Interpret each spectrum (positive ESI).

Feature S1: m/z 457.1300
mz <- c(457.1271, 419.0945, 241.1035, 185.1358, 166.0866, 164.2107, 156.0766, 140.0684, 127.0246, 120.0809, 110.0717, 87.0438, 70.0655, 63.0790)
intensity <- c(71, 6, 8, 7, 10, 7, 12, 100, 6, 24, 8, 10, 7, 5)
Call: Fragments with one fitting formula: 120.0809 C8H10N+, 87.0438 C4H7O2+, 70.0655 C4H8N+. It comes off at 35 s.

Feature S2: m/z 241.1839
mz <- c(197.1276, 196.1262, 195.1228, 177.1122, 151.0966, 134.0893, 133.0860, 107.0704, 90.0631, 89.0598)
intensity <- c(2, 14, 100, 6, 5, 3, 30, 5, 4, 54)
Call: Likely 3,6,9,12-Tetraoxatetradecan-1-ol, CCOCCOCCOCCOCCO (C10H22O5, [M+NH4]+). Likely class: Organooxygen compounds. The selected precursor is its M+1 isotope peak. It comes off at 36 s.

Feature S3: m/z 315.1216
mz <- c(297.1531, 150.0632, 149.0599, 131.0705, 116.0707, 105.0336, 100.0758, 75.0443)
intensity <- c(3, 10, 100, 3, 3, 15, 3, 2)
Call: Likely Diethylene glycol dibenzoate, O=C(OCCOCCOC(=O)c1ccccc1)c1ccccc1 (C18H18O5, [M+H]+). It comes off at 34 s.
Ranked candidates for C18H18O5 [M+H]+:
Diethylene glycol dibenzoate, O=C(OCCOCCOC(=O)c1ccccc1)c1ccccc1 (0.84)
other (0.16)
Peak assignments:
m/z 149.0599 C9H9O2+
m/z 105.0336 C7H5O+ benzoyl

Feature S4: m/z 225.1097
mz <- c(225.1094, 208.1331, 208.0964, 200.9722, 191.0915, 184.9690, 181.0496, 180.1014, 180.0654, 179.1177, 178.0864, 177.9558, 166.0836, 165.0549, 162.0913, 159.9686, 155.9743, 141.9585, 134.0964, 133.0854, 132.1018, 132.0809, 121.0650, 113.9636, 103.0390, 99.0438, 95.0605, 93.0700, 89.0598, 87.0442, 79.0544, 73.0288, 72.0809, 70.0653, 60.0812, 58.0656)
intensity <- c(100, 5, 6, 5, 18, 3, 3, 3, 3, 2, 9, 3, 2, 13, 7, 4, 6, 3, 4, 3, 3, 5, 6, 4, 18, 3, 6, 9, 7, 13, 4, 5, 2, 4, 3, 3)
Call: Fragments with one fitting formula: 134.0964 C9H12N+, 132.0809 C9H10N+, 103.0390 C4H7O3+, 95.0605 C5H7N2+, 89.0598 C4H9O2+, 87.0442 C4H7O2+, 73.0288 C3H5O2+, 72.0809 C4H10N+, 70.0653 C4H8N+, 60.0812 C3H10N+, 58.0656 C3H8N+. It comes off at 33 s.

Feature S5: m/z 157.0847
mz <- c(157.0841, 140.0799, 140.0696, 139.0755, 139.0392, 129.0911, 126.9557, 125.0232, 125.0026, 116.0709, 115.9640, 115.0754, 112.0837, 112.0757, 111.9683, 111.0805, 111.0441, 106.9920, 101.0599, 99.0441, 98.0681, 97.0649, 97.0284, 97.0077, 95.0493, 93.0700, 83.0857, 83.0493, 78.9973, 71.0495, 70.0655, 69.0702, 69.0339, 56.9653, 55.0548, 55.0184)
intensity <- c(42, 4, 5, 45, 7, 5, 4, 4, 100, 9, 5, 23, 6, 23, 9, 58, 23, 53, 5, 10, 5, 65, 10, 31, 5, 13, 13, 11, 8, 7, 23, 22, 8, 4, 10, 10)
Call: Fragments with one fitting formula: 116.0709 C5H10NO2+, 93.0700 C7H9+, 83.0857 C6H11+, 69.0702 C5H9+, 55.0548 C4H7+, 55.0184 C3H3O+. It comes off at 33 s.

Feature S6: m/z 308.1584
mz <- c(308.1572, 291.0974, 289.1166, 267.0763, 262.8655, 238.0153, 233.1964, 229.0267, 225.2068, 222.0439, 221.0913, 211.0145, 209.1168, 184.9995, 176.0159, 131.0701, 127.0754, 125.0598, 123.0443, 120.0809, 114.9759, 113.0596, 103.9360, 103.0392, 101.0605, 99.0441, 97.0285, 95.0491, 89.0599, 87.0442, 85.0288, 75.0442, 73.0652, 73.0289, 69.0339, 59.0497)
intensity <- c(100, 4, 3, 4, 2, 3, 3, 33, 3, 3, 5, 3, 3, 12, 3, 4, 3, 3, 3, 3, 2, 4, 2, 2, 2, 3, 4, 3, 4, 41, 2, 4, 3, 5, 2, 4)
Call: Likely formula C13H23N3O4 ([M+Na]+, ion C13H23N3NaO4+). This ion alone may not settle the call. It comes off at 34 s.
Peak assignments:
m/z 308.1572 precursor
m/z 209.1168 C12H17O3+ (CH6N3NaO lost)
m/z 131.0701 C6H11O3+
m/z 127.0754 C7H11O2+
m/z 125.0598 C7H9O2+
m/z 123.0443 C7H7O2+
m/z 120.0809 C8H10N+
m/z 113.0596 C6H9O2+
m/z 103.0392 C4H7O3+
m/z 101.0605 C5H9O2+
m/z 99.0441 C5H7O2+
m/z 97.0285 C5H5O2+
m/z 95.0491 C6H7O+
m/z 89.0599 C4H9O2+
m/z 87.0442 C4H7O2+
m/z 85.0288 C4H5O2+
m/z 75.0442 C3H7O2+
m/z 73.0652 C4H9O+
m/z 73.0289 C3H5O2+
m/z 69.0339 C4H5O+
m/z 59.0497 C3H7O+

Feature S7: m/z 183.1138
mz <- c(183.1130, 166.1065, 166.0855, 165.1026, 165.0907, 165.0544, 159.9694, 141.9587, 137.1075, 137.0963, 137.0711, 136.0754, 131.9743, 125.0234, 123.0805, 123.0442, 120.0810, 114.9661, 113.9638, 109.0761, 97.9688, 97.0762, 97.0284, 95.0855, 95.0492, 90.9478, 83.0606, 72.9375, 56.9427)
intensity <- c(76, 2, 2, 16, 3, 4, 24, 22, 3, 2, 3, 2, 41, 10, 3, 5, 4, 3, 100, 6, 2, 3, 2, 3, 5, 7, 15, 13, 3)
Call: Ion formula probably C9H15N2O2+. This spectrum alone may not be enough to confirm it. Some main peaks are unassigned, so the spectrum may be mixed. It comes off at 33 s.

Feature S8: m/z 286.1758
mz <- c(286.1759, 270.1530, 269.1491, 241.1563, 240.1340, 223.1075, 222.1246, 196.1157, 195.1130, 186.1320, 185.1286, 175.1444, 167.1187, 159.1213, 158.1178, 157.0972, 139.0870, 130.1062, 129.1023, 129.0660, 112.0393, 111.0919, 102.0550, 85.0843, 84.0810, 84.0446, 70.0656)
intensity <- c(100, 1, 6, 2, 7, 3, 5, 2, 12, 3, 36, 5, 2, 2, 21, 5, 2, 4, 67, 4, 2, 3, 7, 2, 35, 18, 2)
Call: Likely formula C13H23N3O4 ([M+H]+, ion C13H24N3O4+). A better scan would help confirm this. It comes off at 34 s.
Ranked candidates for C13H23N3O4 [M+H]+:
Ala-Val-Pro, CC(N)C(=O)NC(C(=O)N1CCCC1C(=O)O)C(C)C (0.42)
Val-Ala-Pro, CC(NC(=O)C(N)C(C)C)C(=O)N1CCCC1C(=O)O (0.03)
CC(C)CC(N)C(=O)NCC(=O)N1CCCC1C(=O)O (0.03)
other (0.52)
Peak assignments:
m/z 286.1759 precursor
m/z 269.1491 C13H21N2O4+ (NH3 lost)
m/z 240.1340 C11H18N3O3+ (C2H6O lost)
m/z 223.1075 C11H15N2O3+ (C2H9NO lost)
m/z 222.1246 C11H16N3O2+ (C2H8O2 lost)
m/z 195.1130 C10H15N2O2+ (C3H9NO2 lost)
m/z 185.1286 C9H17N2O2+
m/z 175.1444 C8H19N2O2+
m/z 158.1178 C8H16NO2+
m/z 157.0972 C7H13N2O2+
m/z 129.1023 C6H13N2O+
m/z 129.0660 C5H9N2O2+
m/z 111.0919 C6H11N2+
m/z 102.0550 C4H8NO2+
m/z 84.0810 C5H10N+
m/z 84.0446 C4H6NO+

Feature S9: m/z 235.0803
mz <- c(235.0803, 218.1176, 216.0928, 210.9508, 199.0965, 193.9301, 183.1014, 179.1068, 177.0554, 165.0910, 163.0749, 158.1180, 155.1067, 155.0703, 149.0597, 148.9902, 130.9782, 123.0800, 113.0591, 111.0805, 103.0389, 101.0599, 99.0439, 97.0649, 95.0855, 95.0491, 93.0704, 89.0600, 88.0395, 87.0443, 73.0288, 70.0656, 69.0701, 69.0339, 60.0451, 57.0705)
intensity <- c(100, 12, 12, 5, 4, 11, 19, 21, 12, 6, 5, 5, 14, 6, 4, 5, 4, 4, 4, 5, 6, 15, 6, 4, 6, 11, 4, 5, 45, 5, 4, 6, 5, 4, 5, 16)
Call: Losses from the precursor: C5H8O4 to 103.0389. Fragments with one fitting formula: 103.0389 C4H7O3+, 95.0855 C7H11+, 93.0704 C7H9+, 89.0600 C4H9O2+, 88.0395 C3H6NO2+, 87.0443 C4H7O2+, 73.0288 C3H5O2+, 70.0656 C4H8N+, 69.0701 C5H9+, 60.0451 C2H6NO+, 57.0705 C4H9+. It comes off at 34 s.

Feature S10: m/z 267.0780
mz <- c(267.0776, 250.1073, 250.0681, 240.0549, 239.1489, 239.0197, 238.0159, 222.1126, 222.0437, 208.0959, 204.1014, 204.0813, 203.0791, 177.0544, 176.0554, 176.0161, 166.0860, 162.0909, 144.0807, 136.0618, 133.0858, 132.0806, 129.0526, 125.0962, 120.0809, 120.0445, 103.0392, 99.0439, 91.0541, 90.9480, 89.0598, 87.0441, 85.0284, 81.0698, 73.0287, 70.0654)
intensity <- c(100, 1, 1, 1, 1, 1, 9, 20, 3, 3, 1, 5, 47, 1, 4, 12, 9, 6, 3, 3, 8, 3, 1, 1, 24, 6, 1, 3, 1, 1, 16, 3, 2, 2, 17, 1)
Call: Likely formula C10H16N2O3S ([M+Na]+, ion C10H16N2NaO3S+). A better scan would help confirm this. It comes off at 33 s.
Ranked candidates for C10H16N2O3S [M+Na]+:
Cyclo(L-Pro-OMet), C[S+]([O-])CCC1NC(=O)C2CCCN2C1=O (0.28)
other (0.72)
Peak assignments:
m/z 267.0776 precursor
m/z 208.0959 C9H15NNaO3+ (CHNS lost)
m/z 203.0791 C9H12N2NaO2+ (CH4OS lost)
m/z 176.0161 C9H6NOS+ (CH10NNaO2 lost)
m/z 166.0860 C9H12NO2+
m/z 162.0909 C10H12NO+
m/z 144.0807 C10H10N+
m/z 133.0858 C6H13O3+
m/z 132.0806 C9H10N+
m/z 120.0809 C8H10N+
m/z 120.0445 C7H6NO+
m/z 99.0439 C5H7O2+
m/z 89.0598 C4H9O2+
m/z 87.0441 C4H7O2+
m/z 81.0698 C6H9+
m/z 73.0287 C3H5O2+

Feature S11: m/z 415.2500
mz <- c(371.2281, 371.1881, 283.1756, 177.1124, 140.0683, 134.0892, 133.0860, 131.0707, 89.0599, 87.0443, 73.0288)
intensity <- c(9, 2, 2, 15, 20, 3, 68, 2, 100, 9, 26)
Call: Fragments with one fitting formula: 89.0599 C4H9O2+, 87.0443 C4H7O2+, 73.0288 C3H5O2+. It comes off at 36 s.

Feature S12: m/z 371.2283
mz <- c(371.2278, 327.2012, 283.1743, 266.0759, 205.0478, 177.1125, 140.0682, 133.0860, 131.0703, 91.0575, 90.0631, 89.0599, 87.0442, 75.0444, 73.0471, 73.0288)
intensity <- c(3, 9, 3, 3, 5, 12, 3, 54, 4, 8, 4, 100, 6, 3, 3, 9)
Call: Likely Octaethylene glycol, OCCOCCOCCOCCOCCOCCOCCOCCO (C16H34O9, [M+H]+). Likely class: Organooxygen compounds. It comes off at 37 s.
Ranked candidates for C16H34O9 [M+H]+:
Octaethylene glycol, OCCOCCOCCOCCOCCOCCOCCOCCO (0.90)
other (0.10)
Peak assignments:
m/z 371.2278 precursor
m/z 327.2012 C14H31O8+ (C2H4O lost)
m/z 177.1125 C8H17O4+
m/z 133.0860 C6H13O3+
m/z 131.0703 C6H11O3+
m/z 89.0599 C4H9O2+
m/z 87.0442 C4H7O2+
m/z 73.0288 C3H5O2+

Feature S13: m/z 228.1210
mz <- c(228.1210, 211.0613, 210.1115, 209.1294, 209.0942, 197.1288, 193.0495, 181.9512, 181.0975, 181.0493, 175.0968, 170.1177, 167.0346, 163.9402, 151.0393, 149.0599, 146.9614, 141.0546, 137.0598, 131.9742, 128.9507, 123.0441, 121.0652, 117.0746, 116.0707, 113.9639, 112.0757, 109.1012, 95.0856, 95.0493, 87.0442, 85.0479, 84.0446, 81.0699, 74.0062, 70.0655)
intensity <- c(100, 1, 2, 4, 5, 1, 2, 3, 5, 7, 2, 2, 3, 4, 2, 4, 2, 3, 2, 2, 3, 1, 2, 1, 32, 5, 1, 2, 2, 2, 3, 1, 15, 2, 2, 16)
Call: Ion formula probably C9H19NNaO4+. A better scan would help confirm this. It comes off at 37 s.
Peak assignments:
m/z 228.1210 precursor
m/z 210.1115 C9H17NNaO3+ (H2O lost)
m/z 175.0968 C8H15O4+ (CH4NNa lost)
m/z 170.1177 C9H16NO2+ (H3NaO2 lost)
m/z 141.0546 C7H9O3+ (C2H10NNaO lost)
m/z 137.0598 C8H9O2+ (CH10NNaO2 lost)
m/z 121.0652 C8H9O+
m/z 116.0707 C5H10NO2+
m/z 109.1012 C8H13+
m/z 95.0856 C7H11+
m/z 95.0493 C6H7O+
m/z 87.0442 C4H7O2+
m/z 84.0446 C4H6NO+
m/z 81.0699 C6H9+
m/z 70.0655 C4H8N+

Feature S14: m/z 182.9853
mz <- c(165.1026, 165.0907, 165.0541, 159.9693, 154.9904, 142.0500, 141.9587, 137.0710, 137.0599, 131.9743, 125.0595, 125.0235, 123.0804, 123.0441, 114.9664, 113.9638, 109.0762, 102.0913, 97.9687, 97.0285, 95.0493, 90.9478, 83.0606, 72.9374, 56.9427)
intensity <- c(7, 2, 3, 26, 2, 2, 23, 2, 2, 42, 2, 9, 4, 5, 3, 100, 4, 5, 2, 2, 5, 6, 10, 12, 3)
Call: Likely inorganic or metal-containing ion. It comes off at 35 s.

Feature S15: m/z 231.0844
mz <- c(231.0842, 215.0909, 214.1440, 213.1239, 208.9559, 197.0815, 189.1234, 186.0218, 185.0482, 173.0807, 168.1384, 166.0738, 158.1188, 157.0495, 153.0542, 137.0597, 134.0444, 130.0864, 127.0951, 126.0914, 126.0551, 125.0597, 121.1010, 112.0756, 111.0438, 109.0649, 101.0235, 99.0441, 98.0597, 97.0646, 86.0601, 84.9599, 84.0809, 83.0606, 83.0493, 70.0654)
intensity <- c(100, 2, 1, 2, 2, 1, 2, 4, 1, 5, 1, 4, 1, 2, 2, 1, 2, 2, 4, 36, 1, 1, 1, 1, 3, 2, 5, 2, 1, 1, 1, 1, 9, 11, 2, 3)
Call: Fragments with one fitting formula: 84.0809 C5H10N+, 83.0606 C4H7N2+, 70.0654 C4H8N+. It comes off at 35 s.

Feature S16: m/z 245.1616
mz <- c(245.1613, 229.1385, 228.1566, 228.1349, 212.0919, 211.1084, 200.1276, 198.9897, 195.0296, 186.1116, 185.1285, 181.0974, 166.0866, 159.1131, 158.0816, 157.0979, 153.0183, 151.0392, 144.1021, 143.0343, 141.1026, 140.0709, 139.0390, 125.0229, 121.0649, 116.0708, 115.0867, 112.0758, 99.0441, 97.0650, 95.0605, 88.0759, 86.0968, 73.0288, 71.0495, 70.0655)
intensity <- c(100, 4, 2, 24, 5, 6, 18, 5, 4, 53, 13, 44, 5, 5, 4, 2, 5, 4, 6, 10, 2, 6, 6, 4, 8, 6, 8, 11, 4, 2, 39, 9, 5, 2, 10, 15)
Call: Likely formula C10H20N4O3 ([M+H]+, ion C10H21N4O3+). Likely class: Carboxylic acids and derivatives. It comes off at 36 s.
Ranked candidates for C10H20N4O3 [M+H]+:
CCOC(=O)C(CCCN=C(N)N)NC(C)=O (0.15)
other (0.85)
Peak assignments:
m/z 245.1613 precursor
m/z 228.1349 C10H18N3O3+ (NH3 lost)
m/z 186.1116 C9H16NO3+ (CH5N3 lost)
m/z 185.1285 C9H17N2O2+ (CH4N2O lost)
m/z 181.0974 C9H13N2O2+ (CH8N2O lost)
m/z 166.0866 C9H12NO2+ (CH9N3O lost)
m/z 159.1131 C7H15N2O2+ (C3H6N2O lost)
m/z 158.0816 C7H12NO3+ (C3H9N3 lost)
m/z 157.0979 C7H13N2O2+ (C3H8N2O lost)
m/z 144.1021 C7H14NO2+
m/z 141.1026 C7H13N2O+
m/z 140.0709 C7H10NO2+
m/z 125.0229 C6H5O3+
m/z 121.0649 C8H9O+
m/z 116.0708 C5H10NO2+
m/z 115.0867 C5H11N2O+
m/z 112.0758 C6H10NO+
m/z 99.0441 C5H7O2+
m/z 95.0605 C5H7N2+
m/z 88.0759 C4H10NO+
m/z 86.0968 C5H12N+
m/z 73.0288 C3H5O2+
m/z 71.0495 C4H7O+
m/z 70.0655 C4H8N+

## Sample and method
Source: Homo sapiens
Acquired on: Q Exactive
Method: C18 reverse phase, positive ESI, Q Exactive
Time: day 5
Material: feces
Extract: ethanol-water (9:1)
Accession: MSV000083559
